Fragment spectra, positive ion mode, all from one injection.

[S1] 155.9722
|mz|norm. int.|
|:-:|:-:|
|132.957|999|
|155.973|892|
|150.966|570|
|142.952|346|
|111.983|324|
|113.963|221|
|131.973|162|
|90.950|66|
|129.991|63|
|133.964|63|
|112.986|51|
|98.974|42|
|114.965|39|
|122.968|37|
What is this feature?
Likely inorganic or metal-containing ion. RT = 14.9 min

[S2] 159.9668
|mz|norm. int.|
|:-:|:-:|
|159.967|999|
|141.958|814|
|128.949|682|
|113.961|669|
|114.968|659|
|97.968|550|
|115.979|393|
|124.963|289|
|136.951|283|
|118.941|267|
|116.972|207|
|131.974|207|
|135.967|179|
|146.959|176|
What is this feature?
Likely inorganic or metal-containing ion. This scan alone may not settle the call. RT = 14.8 min

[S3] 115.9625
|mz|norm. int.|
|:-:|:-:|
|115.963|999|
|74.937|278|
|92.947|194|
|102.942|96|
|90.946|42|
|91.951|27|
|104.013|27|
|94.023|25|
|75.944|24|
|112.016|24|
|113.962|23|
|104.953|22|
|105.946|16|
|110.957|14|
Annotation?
Likely inorganic or metal-containing ion. This scan alone may not settle the call. RT = 14.7 min

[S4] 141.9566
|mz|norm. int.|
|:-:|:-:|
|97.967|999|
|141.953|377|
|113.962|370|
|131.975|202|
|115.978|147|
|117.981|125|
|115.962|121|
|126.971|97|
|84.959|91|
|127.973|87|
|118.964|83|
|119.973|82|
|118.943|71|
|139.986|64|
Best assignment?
Likely inorganic or metal-containing ion. RT = 14.7 min

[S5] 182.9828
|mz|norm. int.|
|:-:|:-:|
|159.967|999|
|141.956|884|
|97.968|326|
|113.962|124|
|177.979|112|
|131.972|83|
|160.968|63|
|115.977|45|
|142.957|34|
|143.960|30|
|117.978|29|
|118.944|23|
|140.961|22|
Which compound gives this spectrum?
Likely inorganic or metal-containing ion. RT = 14.8 min

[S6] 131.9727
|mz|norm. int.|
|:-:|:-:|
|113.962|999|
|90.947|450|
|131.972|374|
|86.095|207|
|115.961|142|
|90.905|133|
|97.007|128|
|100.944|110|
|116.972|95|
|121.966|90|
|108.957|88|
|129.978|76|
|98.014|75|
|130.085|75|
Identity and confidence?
Likely inorganic or metal-containing ion. This scan alone may not settle the call. RT = 15.0 min

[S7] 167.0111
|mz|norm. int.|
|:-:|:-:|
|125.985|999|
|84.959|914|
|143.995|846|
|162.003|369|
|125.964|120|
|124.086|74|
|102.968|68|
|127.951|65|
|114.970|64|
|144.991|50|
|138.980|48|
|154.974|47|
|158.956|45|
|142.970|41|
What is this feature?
Probably not a sample metabolite as such: calcium adduct ion, CaC5H7N2O2+. This scan alone may not settle the call. RT = 14.9 min

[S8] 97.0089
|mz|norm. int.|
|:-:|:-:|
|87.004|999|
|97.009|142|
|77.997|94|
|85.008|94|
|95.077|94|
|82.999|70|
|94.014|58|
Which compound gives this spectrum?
Best ion formula, uncertain: C2H3F2O2+. This scan alone may not settle the call. Some main peaks are unassigned, so the spectrum may be mixed. RT = 14.7 min

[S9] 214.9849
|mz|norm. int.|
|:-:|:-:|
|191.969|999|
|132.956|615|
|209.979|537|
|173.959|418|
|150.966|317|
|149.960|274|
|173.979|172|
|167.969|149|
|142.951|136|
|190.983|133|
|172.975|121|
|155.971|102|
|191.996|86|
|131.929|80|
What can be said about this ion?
Likely inorganic or metal-containing ion. RT = 14.9 min

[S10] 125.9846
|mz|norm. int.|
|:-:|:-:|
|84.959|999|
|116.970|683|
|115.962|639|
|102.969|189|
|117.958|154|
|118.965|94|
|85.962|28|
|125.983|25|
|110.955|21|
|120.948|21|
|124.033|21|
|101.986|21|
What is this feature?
Likely inorganic or metal-containing ion. RT = 14.7 min

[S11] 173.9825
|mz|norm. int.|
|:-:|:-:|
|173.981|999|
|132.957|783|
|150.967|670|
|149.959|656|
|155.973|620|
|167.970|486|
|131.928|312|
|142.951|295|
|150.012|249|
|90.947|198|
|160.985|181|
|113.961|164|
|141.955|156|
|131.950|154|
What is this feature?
Likely inorganic or metal-containing ion. RT = 14.9 min

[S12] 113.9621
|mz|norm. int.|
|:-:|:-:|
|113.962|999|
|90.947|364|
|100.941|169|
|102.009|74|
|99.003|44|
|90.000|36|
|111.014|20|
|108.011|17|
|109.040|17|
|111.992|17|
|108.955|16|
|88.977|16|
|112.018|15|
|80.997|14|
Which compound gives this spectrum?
Likely inorganic or metal-containing ion. RT = 14.8 min

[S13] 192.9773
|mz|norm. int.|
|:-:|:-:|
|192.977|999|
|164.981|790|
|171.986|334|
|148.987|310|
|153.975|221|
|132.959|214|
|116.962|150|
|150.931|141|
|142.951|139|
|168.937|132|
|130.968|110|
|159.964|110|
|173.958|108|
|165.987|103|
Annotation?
Mass differences fit C3H6 to 150.931, CO2 to 148.987. No confident formula. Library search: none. RT = 14.9 min

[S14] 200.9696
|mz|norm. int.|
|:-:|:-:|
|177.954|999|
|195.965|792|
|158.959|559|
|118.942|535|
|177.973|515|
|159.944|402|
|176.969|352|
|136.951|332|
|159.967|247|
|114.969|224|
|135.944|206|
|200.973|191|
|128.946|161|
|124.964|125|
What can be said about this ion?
Likely inorganic or metal-containing ion. RT = 14.8 min

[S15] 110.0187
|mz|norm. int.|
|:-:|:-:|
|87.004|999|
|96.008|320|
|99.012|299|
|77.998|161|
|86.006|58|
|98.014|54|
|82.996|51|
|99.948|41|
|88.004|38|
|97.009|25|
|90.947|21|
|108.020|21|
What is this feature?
Probably not a sample metabolite as such: magnesium adduct ion, MgC2H7O2Na+. RT = 14.8 min

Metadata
Organism: Mus musculus
MS platform: maXis
Antibiotics: none
Health: NASH,lean, adenomas
Material: feces
Method: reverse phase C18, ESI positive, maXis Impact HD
Extract: ethanol-water (9:1)
Treatment: normal chow diet
Strain: C57Bl/6
Genotype: wild type
Time: 11 months
Data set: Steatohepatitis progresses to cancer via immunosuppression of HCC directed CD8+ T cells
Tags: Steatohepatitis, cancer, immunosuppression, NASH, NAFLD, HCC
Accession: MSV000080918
